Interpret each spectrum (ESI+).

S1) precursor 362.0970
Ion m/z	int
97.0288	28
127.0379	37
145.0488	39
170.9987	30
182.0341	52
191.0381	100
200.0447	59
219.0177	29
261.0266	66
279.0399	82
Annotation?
Precursor loses C6H10O5 to 200.0447, C6H12O6 to 182.0341. Fragments with one fitting formula: 97.0288 C5H5O2+. Retention time: 0.4 min.

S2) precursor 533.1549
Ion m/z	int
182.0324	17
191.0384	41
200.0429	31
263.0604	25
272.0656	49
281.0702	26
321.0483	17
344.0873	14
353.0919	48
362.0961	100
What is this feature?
Precursor loses C6H12O6 to 353.0919. Candidate ion formulas, none certain: C20H29N4O11S+ 0.14. Retention time: 0.4 min.

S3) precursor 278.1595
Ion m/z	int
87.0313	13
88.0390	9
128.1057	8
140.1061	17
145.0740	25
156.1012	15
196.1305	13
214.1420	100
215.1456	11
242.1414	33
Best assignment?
Composition C12H24NO6+; not identified further. A better scan would help confirm this. Retention time: 0.5 min.

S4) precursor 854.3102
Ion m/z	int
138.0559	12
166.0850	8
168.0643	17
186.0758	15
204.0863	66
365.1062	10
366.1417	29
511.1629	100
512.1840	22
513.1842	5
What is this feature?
Likely Glycan LNFP I, CC(=O)NC1C(OC2C(O)C(CO)OC(OC3C(CO)OC(O)C(O)C3O)C2O)OC(CO)C(O)C1OC1OC(CO)C(O)C(O)C1OC1OC(C)C(O)C(O)C1O or a close isomer (C32H55NO25, [M+H]+). Class: Organooxygen compounds. A better scan would help confirm this. Retention time: 0.5 min.
Structure candidates for C32H55NO25 [M+H]+, most likely first: CC(=O)NC1C(OC2C(CO)OC(OC3C(CO)OC(O)C(O)C3O)C(O)C2O)OC(CO)C(OC2OC(CO)C(O)C(O)C2O)C1OC1OC(C)C(O)C(O)C1O 0.04 | Glycan LNFP III, CC(=O)NC1C(OC2C(O)C(CO)OC(OC3C(CO)OC(O)C(O)C3O)C2O)OC(CO)C(OC2OC(CO)C(O)C(O)C2O)C1OC1OC(C)C(O)C(O)C1O 0.04 | Glycan LNFP I, CC(=O)NC1C(OC2C(O)C(CO)OC(OC3C(CO)OC(O)C(O)C3O)C2O)OC(CO)C(O)C1OC1OC(CO)C(O)C(O)C1OC1OC(C)C(O)C(O)C1O 0.04 | Lacto-N-fucopentaose-2, CC(=O)NC1C(OC2C(O)C(CO)OC(OC(C(O)CO)C(O)C(O)C=O)C2O)OC(CO)C(OC2OC(C)C(O)C(O)C2O)C1OC1OC(CO)C(O)C(O)C1O 0.04 | CC(=O)NC1C(OC2C(O)C(CO)OC(OC3C(CO)OC(O)C(O)C3O)C2O)OC(CO)C(OC2OC(C)C(O)C(O)C2O)C1OC1OC(CO)C(O)C(O)C1O 0.03 | something else 0.81

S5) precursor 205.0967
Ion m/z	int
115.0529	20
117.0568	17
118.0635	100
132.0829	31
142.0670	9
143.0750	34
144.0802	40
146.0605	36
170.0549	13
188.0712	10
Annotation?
Precursor loses NH3 to 188.0712. Composition C11H13N2O2+; not identified further. A better scan would help confirm this. Much of the strong signal is not assigned to this ion. Retention time: 0.9 min.

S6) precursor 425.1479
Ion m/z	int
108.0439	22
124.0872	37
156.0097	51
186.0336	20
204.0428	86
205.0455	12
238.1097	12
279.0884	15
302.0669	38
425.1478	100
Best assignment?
Precursor loses C6H10O4 to 279.0884. Ion C18H25N4O6S+, likely [M+H]+ of C18H24N4O6S; structure open. Class: Benzene and substituted derivatives. Retention time: 2.6 min.
Structure candidates for C18H24N4O6S [M+H]+, most likely first: Cc1cc(C)nc(NS(=O)(=O)c2ccc(NC3OC(C)C(O)C(O)C3O)cc2)n1 (in silico) 0.22 | something else 0.78

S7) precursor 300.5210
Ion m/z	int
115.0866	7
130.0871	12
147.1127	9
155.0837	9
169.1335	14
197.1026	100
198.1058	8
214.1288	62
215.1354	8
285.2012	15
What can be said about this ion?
Unknown. Retention time: 2.8 min.

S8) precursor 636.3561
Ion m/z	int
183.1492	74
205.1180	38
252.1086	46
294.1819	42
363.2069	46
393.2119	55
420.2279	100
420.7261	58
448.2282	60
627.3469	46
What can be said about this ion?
Not annotated. Retention time: 3.4 min.

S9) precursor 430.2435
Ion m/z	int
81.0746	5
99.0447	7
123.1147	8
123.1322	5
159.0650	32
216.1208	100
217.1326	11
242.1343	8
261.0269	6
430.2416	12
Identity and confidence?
Ion formula probably C21H36NO8+. A better scan would help confirm this. Much of the strong signal is not assigned to this ion. Retention time: 3.4 min.

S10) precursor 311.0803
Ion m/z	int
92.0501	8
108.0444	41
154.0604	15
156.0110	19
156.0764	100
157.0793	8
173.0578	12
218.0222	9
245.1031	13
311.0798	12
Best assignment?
Fragments: 156.0764 C6H10N3O2+, 108.0444 C6H6NO+. Likely Sulfadimethoxine, COc1cc(NS(=O)(=O)c2ccc(N)cc2)nc(OC)n1 (C12H14N4O4S, [M+H]+). Class: Benzene and substituted derivatives. Retention time: 3.9 min.
Structure candidates for C12H14N4O4S [M+H]+, most likely first: Sulfadimethoxine, COc1cc(NS(=O)(=O)c2ccc(N)cc2)nc(OC)n1 0.78 | sulphamoprine, COc1cc(OC)nc(NS(=O)(=O)c2ccc(N)cc2)n1 0.09 | Sulfadoxine, COc1ncnc(NS(=O)(=O)c2ccc(N)cc2)c1OC 0.05 | something else 0.08

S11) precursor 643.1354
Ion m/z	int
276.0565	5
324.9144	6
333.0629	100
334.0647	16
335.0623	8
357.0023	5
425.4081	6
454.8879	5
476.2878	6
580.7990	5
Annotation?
Composition C24H28N8NaO8S2+; not identified further. A better scan would help confirm this. Retention time: 3.9 min.

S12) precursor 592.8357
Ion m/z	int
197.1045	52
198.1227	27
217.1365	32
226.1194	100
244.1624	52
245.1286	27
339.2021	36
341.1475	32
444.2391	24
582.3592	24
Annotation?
No confident match or formula. Retention time: 4.0 min.

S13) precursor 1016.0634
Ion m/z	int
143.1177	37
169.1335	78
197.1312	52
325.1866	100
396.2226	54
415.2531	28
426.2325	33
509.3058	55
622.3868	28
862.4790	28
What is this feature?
Fragments with one fitting formula: 169.1335 C9H17N2O+. Retention time: 4.6 min.

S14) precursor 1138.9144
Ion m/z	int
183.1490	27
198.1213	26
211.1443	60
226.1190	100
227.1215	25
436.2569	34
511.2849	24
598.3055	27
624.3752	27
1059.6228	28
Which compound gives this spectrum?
Unassigned. Retention time: 5.0 min.

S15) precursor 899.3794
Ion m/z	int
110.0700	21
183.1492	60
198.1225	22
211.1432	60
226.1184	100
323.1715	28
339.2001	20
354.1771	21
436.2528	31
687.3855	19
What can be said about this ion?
Not annotated. Retention time: 5.0 min.

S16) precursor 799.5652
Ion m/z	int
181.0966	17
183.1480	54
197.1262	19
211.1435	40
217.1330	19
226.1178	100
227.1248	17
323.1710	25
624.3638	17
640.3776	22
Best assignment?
No annotation. Retention time: 5.0 min.

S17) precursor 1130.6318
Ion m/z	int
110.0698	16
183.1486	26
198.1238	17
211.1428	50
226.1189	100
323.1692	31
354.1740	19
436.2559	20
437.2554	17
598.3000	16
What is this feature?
No confident match or formula. Retention time: 5.0 min.

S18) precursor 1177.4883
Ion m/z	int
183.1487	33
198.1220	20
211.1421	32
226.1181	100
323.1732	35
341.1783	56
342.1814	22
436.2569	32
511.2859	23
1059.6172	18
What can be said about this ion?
Not annotated. Retention time: 5.1 min.

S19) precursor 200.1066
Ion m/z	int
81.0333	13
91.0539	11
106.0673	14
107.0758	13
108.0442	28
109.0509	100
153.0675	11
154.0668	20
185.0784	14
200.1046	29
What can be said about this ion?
Ion C13H14NO+, likely [M+H]+ of C13H13NO; structure open. Retention time: 5.1 min.

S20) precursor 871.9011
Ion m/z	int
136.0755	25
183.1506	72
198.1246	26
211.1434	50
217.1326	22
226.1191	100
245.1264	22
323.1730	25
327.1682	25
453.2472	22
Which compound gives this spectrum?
Unknown. Retention time: 5.1 min.

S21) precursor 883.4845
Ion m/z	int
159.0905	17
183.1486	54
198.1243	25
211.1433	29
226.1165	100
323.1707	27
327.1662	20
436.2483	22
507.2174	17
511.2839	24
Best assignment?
Unassigned. Retention time: 5.2 min.

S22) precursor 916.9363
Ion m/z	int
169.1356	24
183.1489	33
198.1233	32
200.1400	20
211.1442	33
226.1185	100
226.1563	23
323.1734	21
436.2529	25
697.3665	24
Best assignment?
No annotation. Retention time: 5.2 min.

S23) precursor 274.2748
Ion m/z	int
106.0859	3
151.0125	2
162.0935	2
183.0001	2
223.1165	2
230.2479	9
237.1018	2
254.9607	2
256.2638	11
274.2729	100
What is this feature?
Precursor loses H2O to 256.2638. Main product ions: 256.2638 C16H34NO+, 230.2479 C14H32NO+. Ion formula probably C16H36NO2+. Retention time: 5.3 min.

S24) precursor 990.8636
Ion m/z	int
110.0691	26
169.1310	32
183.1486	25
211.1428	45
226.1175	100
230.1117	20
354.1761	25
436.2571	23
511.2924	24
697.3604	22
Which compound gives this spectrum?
Unknown. Retention time: 5.4 min.

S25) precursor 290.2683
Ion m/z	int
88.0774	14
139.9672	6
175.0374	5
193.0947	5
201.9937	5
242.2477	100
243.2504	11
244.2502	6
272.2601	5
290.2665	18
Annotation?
Ion formula probably C16H36NO3+. A better scan would help confirm this. Retention time: 5.4 min.

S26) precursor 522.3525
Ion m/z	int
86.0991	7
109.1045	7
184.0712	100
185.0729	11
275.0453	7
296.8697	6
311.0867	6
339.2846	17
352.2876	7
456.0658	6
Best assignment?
Composition C26H53NO7P+; not identified further. A better scan would help confirm this. Retention time: 6.7 min.

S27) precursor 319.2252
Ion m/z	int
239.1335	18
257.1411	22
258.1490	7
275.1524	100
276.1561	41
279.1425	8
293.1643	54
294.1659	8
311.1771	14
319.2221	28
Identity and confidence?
Ion formula probably C18H32NaO3+. This ion alone may not settle the call. Much of the strong signal is not assigned to this ion. Retention time: 6.9 min.

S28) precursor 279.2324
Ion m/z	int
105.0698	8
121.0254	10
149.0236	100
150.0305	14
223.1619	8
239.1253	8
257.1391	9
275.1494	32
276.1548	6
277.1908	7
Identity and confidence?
Ion formula probably C18H31O2+. A better scan would help confirm this. Much of the strong signal is not assigned to this ion. Retention time: 7.0 min.

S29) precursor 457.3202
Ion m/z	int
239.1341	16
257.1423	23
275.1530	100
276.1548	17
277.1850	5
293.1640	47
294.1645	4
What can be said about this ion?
Candidate ion formulas, none certain: C23H45N4O3S+ 0.13. Retention time: 7.0 min.

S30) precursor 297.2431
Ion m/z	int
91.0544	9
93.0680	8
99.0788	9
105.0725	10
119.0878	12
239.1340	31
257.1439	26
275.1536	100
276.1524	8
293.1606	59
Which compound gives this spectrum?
Composition C18H33O3+; not identified further. A better scan would help confirm this. Much of the strong signal is not assigned to this ion. Retention time: 7.0 min.

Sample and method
Organism or sample type: Homo sapiens
MS platform: maXis
Sample metadata: extract: methanol-water (4:1); material: breast milk; clinical group: healthy; method: positive ESI, C18 RP-UPLC, maXis Impact, 5 uL injection
Keywords: breast milk, GNPS, SEED CMI
